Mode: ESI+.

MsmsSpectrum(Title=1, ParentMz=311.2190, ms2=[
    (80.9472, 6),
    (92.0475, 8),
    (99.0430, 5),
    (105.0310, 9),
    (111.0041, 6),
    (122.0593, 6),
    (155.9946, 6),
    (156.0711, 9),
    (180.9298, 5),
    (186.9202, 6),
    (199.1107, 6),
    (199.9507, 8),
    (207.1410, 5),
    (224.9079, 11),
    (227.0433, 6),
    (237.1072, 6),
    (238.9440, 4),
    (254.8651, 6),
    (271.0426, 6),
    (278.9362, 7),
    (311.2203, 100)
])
Tentative composition C16H32NaO4+. Another ion of the same compound would help confirm this. Retention 5.2 min.

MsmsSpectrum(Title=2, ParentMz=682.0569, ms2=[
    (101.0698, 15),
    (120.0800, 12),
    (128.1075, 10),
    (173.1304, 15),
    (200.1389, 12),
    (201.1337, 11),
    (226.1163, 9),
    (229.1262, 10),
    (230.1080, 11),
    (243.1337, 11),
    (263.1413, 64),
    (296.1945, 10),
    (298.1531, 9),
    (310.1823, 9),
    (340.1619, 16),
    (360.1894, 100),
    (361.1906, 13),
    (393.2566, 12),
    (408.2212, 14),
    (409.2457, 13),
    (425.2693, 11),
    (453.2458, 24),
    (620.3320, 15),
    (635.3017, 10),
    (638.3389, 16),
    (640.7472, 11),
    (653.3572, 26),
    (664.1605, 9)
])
By mass alone: 128.1075 C7H14NO+, 120.0800 C8H10N+. Retention 3.5 min.

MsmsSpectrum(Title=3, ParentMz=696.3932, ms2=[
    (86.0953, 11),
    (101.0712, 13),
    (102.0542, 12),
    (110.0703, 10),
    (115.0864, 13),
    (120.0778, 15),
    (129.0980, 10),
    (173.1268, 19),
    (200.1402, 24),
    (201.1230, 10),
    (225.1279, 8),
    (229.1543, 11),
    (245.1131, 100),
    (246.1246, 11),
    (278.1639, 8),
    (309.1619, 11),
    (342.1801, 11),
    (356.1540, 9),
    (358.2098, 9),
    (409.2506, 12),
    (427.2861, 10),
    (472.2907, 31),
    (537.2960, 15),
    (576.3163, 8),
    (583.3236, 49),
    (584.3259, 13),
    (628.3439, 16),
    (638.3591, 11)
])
By mass alone: 115.0864 C5H11N2O+, 102.0542 C4H8NO2+, 101.0712 C4H9N2O+. Retention 3.5 min.

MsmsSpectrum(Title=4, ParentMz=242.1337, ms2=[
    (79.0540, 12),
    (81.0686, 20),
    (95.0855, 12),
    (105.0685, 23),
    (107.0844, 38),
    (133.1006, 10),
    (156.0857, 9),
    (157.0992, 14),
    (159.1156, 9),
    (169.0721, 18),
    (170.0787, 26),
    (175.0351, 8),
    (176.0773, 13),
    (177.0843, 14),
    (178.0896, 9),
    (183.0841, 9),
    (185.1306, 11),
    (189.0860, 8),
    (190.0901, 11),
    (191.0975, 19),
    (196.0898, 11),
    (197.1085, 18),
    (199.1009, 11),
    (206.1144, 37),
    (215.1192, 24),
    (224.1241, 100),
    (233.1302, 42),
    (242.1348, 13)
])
Losses from the precursor: H2O to 224.1241. By mass alone: 95.0855 C7H11+, 79.0540 C6H7+. Retention 4.9 min.

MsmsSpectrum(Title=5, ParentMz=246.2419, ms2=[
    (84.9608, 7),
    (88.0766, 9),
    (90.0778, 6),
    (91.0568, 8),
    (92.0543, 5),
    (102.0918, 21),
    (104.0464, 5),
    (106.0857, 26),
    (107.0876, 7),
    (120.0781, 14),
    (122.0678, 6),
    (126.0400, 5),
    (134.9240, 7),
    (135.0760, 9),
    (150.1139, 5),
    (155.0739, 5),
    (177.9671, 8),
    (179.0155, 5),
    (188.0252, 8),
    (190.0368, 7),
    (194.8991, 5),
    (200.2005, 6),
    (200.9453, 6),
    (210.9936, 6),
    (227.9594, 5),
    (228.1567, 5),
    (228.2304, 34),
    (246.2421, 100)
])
Tentative composition C14H32NO2+. Retention 3.6 min.

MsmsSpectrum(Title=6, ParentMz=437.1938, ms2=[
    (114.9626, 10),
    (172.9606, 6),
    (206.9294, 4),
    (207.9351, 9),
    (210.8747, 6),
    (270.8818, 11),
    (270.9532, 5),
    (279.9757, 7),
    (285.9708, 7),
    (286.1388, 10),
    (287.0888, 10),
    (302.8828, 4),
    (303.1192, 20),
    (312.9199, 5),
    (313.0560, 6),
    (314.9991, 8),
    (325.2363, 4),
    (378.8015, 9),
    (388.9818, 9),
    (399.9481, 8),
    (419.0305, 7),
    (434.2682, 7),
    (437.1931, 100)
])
Tentative composition C24H30NaO6+. A better scan would help confirm this. Retention 5.5 min.

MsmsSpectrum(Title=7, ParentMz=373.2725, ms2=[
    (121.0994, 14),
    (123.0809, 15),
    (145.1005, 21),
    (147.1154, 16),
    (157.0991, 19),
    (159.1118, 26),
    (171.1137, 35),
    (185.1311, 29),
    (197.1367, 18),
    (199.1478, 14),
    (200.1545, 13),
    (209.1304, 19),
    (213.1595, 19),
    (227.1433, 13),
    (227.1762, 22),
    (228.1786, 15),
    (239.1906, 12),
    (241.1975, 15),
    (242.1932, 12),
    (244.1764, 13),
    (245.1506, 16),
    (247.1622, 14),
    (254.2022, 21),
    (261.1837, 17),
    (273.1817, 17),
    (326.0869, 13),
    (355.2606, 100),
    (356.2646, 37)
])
Tentative composition C24H37O3+. Much of the strong signal is not assigned to this ion. Retention 4.8 min.

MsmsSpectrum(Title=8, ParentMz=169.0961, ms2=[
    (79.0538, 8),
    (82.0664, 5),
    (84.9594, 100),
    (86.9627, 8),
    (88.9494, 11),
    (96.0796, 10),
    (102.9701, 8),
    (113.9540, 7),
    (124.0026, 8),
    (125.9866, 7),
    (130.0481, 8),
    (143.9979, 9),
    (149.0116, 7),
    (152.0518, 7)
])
Tentative composition C8H13N2O2+. A better scan would help confirm this. Much of the strong signal is not assigned to this ion. Retention 4.1 min.

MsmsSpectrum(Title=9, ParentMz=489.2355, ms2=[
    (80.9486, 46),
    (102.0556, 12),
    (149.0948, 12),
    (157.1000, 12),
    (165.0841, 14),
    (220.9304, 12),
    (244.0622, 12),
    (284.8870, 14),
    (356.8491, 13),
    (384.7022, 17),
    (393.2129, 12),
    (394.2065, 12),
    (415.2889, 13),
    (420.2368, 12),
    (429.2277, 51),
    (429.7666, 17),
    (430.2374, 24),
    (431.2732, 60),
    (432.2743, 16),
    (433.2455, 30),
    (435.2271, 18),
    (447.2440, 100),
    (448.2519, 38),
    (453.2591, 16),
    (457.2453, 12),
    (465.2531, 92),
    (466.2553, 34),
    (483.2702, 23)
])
Losses from the precursor: HCl to 453.2591. By mass alone: 102.0556 C4H8NO2+. Retention 4.9 min.

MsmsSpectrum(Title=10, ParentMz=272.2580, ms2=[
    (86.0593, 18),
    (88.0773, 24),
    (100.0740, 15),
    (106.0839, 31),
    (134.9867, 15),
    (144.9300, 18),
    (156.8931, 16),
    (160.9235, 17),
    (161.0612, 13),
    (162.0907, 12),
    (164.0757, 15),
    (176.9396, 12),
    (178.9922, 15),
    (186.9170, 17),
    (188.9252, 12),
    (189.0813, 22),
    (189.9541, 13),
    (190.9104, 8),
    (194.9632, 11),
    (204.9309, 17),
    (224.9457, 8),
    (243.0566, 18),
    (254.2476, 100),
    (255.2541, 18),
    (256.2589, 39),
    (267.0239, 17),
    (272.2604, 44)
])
The ion is C16H34NO2+. Much of the strong signal is not assigned to this ion. Retention 4.5 min.

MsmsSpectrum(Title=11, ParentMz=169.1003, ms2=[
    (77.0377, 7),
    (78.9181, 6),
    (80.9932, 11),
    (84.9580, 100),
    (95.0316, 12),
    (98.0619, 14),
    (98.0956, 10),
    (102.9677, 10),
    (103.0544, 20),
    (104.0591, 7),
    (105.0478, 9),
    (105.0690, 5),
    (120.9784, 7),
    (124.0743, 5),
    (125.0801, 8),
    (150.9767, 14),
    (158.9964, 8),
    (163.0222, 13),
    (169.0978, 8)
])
By mass alone: 103.0544 C8H7+, 77.0377 C6H5+. Retention 4.8 min.

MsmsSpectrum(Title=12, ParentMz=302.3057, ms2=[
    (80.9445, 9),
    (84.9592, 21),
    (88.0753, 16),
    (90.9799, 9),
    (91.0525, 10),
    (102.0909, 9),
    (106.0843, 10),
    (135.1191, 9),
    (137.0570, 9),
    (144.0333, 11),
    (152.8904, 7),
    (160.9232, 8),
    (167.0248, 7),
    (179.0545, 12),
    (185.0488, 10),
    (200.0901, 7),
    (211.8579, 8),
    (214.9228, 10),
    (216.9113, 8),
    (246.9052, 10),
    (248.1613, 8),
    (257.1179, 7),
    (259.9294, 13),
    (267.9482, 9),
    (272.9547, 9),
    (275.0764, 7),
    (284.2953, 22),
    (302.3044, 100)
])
The ion is C18H40NO2+. Retention 5.1 min.

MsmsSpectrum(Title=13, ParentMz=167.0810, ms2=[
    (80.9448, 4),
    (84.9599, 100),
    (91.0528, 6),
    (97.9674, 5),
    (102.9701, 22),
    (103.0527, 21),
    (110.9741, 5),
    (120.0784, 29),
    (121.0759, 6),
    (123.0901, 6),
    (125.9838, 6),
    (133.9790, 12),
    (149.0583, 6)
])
Tentative composition C8H11N2O2+. The call may need more than this one scan. Much of the strong signal is not assigned to this ion. Retention 5.3 min.

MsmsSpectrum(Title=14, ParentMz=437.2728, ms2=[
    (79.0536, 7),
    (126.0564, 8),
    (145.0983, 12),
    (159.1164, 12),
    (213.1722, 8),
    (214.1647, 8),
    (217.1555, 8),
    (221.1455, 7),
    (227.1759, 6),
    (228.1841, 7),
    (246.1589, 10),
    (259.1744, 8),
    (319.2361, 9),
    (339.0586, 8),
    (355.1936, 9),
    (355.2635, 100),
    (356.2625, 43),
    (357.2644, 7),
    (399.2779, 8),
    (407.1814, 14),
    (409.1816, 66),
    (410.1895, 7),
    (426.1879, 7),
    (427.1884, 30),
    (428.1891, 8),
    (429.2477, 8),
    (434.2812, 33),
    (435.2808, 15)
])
Tentative composition C25H41O4S+. A better scan would help confirm this. Much of the strong signal is not assigned to this ion. Retention 4.9 min.

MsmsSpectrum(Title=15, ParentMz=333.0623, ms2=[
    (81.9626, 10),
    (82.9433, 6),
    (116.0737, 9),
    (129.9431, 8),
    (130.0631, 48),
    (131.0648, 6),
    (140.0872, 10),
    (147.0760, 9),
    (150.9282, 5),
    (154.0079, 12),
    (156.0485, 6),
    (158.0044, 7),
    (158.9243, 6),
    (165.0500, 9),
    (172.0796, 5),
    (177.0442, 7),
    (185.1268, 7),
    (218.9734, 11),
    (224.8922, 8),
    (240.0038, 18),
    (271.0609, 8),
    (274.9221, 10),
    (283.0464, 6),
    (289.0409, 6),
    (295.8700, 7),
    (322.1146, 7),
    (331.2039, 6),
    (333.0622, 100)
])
[M+Na]+ of C12H14N4O4S; best candidate, uncertain: Sulfadimethoxine, COc1cc(NS(=O)(=O)c2ccc(N)cc2)nc(OC)n1. Class: Benzene and substituted derivatives. Another ion of the same compound would help confirm this. (p = 0.52). Retention 3.4 min.
Assigned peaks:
- 130.0631 = C7H9NNa+
- 147.0760 = C5H11N2O3+
- 156.0485 = C7H10NOS+
- 240.0038 = C6H7N3NaO4S+ (C6H7N lost)
- 271.0609 = C11H12N4NaOS+ (CH2O3 lost)
- 283.0464 = C8H12N4NaO4S+ (C4H2 lost)
- 333.0622 = precursor

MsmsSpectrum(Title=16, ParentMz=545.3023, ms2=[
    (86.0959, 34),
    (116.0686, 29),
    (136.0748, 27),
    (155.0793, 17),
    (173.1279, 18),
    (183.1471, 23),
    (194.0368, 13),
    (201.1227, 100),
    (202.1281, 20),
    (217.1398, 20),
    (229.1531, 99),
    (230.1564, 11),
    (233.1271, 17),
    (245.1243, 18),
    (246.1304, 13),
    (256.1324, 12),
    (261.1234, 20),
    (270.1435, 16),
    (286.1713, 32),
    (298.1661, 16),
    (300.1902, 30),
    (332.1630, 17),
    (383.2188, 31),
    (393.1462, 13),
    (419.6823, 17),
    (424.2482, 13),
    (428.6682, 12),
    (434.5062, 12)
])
By mass alone: 86.0959 C5H12N+. Commonly read as 86.0959 (leucine or isoleucine immonium), though other structures fit. Retention 3.4 min.

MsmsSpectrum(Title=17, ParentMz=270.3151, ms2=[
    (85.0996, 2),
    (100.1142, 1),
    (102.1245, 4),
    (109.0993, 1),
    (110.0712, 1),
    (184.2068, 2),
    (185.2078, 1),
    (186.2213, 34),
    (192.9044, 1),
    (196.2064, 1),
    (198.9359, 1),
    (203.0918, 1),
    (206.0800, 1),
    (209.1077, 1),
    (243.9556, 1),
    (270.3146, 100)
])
The ion is C18H40N+. A better scan would help confirm this. (p = 0.95). Retention 5.4 min.
Assigned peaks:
- 184.2068 = C12H26N+ (C6H14 lost)
- 186.2213 = C12H28N+ (C6H12 lost)
- 270.3146 = precursor

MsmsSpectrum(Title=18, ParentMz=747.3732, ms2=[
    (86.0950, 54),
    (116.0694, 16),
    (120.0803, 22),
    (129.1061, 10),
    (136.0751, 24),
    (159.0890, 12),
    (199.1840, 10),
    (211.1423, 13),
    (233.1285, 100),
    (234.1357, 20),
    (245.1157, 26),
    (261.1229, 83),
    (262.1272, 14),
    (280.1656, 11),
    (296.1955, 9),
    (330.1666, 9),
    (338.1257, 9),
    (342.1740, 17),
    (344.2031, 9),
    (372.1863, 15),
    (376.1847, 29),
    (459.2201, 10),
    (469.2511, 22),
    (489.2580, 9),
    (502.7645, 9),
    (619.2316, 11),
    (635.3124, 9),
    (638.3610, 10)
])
C39H51N6O9+; most likely C39H50N6O9 as [M+H]+. No structure assigned. A better scan would help confirm this. (p = 0.77). Retention 3.5 min.
Assigned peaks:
- 120.0803 = C8H10N+
- 136.0751 = C8H10NO+
- 211.1423 = C9H17N5O+•
- 233.1285 = C13H17N2O2+
- 234.1357 = C11H16N5O+
- 261.1229 = C14H17N2O3+
- 280.1656 = C14H22N3O3+
- 330.1666 = C14H24N3O6+
- 338.1257 = C17H16N5O3+
- 344.2031 = C12H30N3O8+
- 372.1863 = C15H26N5O6+
- 459.2201 = C18H31N6O8+
- 469.2511 = C30H33N2O3+

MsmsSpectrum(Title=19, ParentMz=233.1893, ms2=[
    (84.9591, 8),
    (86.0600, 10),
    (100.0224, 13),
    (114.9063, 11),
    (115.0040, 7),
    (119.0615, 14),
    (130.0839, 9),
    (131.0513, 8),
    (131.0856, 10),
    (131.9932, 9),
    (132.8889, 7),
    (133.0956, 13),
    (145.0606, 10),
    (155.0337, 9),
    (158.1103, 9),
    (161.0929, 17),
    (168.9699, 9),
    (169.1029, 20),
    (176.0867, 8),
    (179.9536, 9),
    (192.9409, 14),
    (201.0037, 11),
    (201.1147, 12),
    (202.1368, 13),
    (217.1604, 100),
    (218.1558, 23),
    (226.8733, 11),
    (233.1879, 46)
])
The ion is C16H25O+. A better scan would help confirm this. Retention 4.1 min.

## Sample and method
Species: Cutibacterium acnes
Mass spectrometer: maXis
Study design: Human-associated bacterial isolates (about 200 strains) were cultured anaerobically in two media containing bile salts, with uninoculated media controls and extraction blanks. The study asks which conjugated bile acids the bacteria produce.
This injection: medium: reinforced clostridial medium with bile salts; extract: methanol; time: 72 h anaerobic incubation; strain: Propionibacterium acnes HL082PA2; material: bacterial culture; method: polar C18 reverse phase, positive ESI, maXis Q-ToF
Data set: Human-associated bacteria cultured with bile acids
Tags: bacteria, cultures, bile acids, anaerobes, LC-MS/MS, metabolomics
